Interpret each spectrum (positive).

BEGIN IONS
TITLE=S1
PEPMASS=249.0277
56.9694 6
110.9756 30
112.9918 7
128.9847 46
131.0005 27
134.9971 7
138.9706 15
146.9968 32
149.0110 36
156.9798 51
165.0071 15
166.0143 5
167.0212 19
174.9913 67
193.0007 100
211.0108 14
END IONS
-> Probably not a sample metabolite as such: calcium adduct ion, CaC7H13O7+. (p = 0.85). Retention 0.4 min.

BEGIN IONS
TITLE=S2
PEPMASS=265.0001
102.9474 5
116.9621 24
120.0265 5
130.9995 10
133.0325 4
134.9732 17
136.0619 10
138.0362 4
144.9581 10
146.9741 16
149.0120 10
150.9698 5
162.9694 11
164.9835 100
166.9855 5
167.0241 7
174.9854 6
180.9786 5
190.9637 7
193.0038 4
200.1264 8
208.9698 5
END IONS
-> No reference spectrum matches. Ranked ion formulas (unconfirmed): C6H12NaO6P2+ (69% of fragment height). Retention 0.4 min.

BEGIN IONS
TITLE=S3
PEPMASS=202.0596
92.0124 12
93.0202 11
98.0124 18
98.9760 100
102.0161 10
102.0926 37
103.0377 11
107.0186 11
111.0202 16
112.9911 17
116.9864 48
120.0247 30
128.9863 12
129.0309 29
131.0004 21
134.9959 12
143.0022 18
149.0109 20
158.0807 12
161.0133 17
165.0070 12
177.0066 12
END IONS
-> Probably not a sample metabolite as such: calcium adduct ion, CaC4H15N2O3Na+. (p = 0.51). Retention 0.3 min.

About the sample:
Acquired on: maXis
Sample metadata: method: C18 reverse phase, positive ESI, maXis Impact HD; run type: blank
Title: GFOP - Food - Plate1-26;28
